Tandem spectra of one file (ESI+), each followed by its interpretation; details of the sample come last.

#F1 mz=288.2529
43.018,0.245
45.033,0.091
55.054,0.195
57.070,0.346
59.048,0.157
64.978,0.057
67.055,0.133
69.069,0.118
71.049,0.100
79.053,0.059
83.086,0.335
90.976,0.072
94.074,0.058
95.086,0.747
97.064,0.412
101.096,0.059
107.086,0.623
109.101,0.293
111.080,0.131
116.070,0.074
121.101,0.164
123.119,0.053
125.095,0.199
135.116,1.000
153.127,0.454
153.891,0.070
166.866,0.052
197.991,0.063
Ion C16H34NO3+, likely [M+NH4]+ of C16H30O3; structure open. Confidence 0.87.
Structure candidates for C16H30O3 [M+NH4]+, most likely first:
7-(2-hydroxyethoxy)-2,4,7,9-tetramethyldec-5-yn-4-ol, CC(C)CC(C)(O)C#CC(C)(CC(C)C)OCCO 18%
none of these 82%
Peaks:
m/z 43.018 C2H3O+
m/z 45.033 C2H5O+
m/z 55.054 C4H7+
m/z 57.070 C4H9+
m/z 59.048 C3H7O+
m/z 67.055 C5H7+
m/z 69.069 C5H9+
m/z 71.049 C4H7O+
m/z 79.053 C6H7+
m/z 83.086 C6H11+
m/z 97.064 C6H9O+
m/z 101.096 C6H13O+
m/z 107.086 C8H11+
m/z 109.101 C8H13+
m/z 111.080 C7H11O+
m/z 121.101 C9H13+
m/z 125.095 C8H13O+
m/z 135.116 C10H15+
m/z 153.127 C10H17O+

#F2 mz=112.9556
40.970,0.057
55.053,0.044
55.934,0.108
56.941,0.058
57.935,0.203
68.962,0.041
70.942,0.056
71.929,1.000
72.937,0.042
Likely inorganic or metal-containing ion. Confidence 0.80.

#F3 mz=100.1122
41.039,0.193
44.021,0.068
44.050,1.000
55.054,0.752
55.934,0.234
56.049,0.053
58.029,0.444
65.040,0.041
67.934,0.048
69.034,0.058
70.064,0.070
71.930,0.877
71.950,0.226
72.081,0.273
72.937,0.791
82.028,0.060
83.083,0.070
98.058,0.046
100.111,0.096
Ion C6H14N+, likely [M+H]+ of C6H13N; structure open.

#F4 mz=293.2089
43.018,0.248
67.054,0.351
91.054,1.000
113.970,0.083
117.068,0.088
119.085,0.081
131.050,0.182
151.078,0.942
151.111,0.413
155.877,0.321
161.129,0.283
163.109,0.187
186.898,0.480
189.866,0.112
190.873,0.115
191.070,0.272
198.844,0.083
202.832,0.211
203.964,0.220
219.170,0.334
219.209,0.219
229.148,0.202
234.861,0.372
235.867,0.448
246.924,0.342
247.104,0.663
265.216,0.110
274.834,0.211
Precursor loses C2H2O3 to 219.209. Fragments with one fitting formula: 91.054 C7H7+, 67.054 C5H7+, 43.018 C2H3O+.

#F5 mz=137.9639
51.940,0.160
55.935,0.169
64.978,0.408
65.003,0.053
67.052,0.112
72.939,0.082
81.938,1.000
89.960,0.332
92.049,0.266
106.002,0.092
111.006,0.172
Likely inorganic or metal-containing ion. Confidence 0.65.

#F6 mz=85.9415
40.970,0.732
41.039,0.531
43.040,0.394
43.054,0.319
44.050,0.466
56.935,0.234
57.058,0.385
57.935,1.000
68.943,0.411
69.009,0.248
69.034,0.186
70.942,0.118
No annotation.

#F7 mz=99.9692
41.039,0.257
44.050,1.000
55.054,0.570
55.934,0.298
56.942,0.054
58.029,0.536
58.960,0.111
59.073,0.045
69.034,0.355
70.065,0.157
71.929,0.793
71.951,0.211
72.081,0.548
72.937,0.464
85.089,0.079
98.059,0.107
Not annotated.

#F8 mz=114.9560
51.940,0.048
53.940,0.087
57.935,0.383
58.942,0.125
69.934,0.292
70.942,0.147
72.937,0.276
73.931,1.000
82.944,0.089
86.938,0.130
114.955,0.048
Likely inorganic or metal-containing ion. Confidence 0.80.

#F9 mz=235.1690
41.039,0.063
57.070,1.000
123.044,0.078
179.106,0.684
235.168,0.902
Likely 3,5-Ditert-butyl-4-hydroxybenzaldehyde, CC(C)(C)c1cc(C=O)cc(C(C)(C)C)c1O (C15H22O2, [M+H]+). Confidence 0.88.
Structure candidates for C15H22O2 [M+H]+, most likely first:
3,5-Ditert-butyl-4-hydroxybenzaldehyde, CC(C)(C)c1cc(C=O)cc(C(C)(C)C)c1O 88%
3,5-Di-tert-butylsalicylaldehyde, CC(C)(C)c1cc(C=O)c(O)c(C(C)(C)C)c1 6%
none of these 6%
Peaks:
m/z 41.039 C3H5+
m/z 57.070 C4H9+
m/z 123.044 C7H7O2+
m/z 179.106 C11H15O2+
m/z 235.168 C15H23O2+ (precursor)

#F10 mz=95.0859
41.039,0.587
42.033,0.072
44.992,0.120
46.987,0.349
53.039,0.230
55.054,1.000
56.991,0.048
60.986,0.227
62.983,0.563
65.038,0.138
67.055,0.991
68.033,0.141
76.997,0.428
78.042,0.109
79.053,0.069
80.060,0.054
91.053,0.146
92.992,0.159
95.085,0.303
Tentative composition C7H11+. The call may need more than this one scan. Confidence 0.84.
Peaks:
m/z 41.039 C3H5+
m/z 53.039 C4H5+
m/z 55.054 C4H7+
m/z 65.038 C5H5+
m/z 67.055 C5H7+
m/z 79.053 C6H7+
m/z 95.085 C7H11+ (precursor)

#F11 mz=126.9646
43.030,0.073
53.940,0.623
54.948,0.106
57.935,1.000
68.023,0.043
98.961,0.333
Likely inorganic or metal-containing ion. Confidence 0.80.

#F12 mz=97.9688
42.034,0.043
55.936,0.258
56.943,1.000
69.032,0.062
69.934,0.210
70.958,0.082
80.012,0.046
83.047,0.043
Likely inorganic or metal-containing ion. Confidence 0.80.

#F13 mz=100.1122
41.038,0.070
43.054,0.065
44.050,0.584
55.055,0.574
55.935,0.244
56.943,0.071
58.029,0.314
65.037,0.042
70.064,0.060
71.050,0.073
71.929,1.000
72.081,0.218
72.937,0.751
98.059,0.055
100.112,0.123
Ion C6H14N+, likely [M+H]+ of C6H13N; structure open. Much of the strong signal is not assigned to this ion.

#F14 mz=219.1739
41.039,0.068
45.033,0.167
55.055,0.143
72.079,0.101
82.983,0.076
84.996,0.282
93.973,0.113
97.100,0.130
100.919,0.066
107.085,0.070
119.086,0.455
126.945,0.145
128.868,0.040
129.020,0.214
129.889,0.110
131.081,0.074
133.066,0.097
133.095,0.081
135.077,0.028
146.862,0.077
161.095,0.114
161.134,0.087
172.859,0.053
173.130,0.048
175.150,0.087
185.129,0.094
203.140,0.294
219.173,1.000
Ion formula C15H23O+; adduct and structure open.

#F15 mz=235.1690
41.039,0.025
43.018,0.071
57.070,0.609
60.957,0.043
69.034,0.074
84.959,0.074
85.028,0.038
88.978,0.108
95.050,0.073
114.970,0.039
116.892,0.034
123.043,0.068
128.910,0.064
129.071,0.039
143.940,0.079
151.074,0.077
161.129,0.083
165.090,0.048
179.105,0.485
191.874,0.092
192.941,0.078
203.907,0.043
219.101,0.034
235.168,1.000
Ion C15H23O2+, likely [M+H]+ of C15H22O2; structure open.

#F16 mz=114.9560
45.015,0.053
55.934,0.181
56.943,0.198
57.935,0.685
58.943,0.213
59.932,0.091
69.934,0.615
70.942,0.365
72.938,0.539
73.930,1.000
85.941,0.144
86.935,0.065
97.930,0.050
Likely inorganic or metal-containing ion. Confidence 0.80.

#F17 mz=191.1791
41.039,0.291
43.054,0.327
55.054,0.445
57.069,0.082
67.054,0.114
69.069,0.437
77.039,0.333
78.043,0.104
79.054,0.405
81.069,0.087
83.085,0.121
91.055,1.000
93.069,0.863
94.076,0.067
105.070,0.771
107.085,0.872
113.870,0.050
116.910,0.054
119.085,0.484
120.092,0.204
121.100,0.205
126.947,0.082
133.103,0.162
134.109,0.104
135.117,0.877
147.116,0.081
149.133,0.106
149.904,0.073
Ion formula C14H23+; adduct and structure open. Possibly formed in the source. Confidence 1.00.
Peaks:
m/z 41.039 C3H5+
m/z 43.054 C3H7+
m/z 55.054 C4H7+
m/z 57.069 C4H9+
m/z 67.054 C5H7+
m/z 69.069 C5H9+
m/z 77.039 C6H5+
m/z 79.054 C6H7+
m/z 81.069 C6H9+
m/z 83.085 C6H11+
m/z 93.069 C7H9+
m/z 105.070 C8H9+
m/z 107.085 C8H11+
m/z 119.085 C9H11+
m/z 120.092 C9H12+•
m/z 121.100 C9H13+
m/z 134.109 C10H14+•
m/z 135.117 C10H15+
m/z 147.116 C11H15+
m/z 149.133 C11H17+

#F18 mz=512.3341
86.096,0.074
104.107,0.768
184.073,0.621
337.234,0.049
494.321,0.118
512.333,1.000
Tentatively the lipid LPC 16:0;O (C24H50NO8P, [M+H]+). Confidence 0.97.
Peaks:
m/z 86.096 C5H12N+
m/z 104.107 C5H14NO+
m/z 184.073 C5H15NO4P+
m/z 494.321 C24H49NO7P+
m/z 512.333 C24H51NO8P+ (precursor)

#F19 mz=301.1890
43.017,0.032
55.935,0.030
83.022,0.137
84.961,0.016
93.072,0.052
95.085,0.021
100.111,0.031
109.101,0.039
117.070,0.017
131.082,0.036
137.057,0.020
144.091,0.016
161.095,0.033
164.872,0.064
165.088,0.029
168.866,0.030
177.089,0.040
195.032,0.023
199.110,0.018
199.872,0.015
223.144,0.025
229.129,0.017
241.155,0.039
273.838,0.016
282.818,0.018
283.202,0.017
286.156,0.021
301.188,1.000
Tentative composition C16H26N2NaO2+. Likely class: Benzene and substituted derivatives. Another ion of the same compound would help confirm this. Confidence 0.72.
Peaks:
m/z 43.017 C2H3O+
m/z 95.085 C7H11+
m/z 100.111 C6H14N+
m/z 109.101 C8H13+
m/z 117.070 C9H9+
m/z 137.057 C6H10NaO2+
m/z 161.095 C11H13O+
m/z 165.088 C8H14NaO2+
m/z 177.089 C11H13O2+
m/z 199.110 C12H16NaO+
m/z 229.129 C12H18N2NaO+
m/z 241.155 C15H22NaO+
m/z 301.188 C16H26N2NaO2+ (precursor)

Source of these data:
Source: Homo sapiens
Instrument: 6545 Q-TOF LC/MS
Title: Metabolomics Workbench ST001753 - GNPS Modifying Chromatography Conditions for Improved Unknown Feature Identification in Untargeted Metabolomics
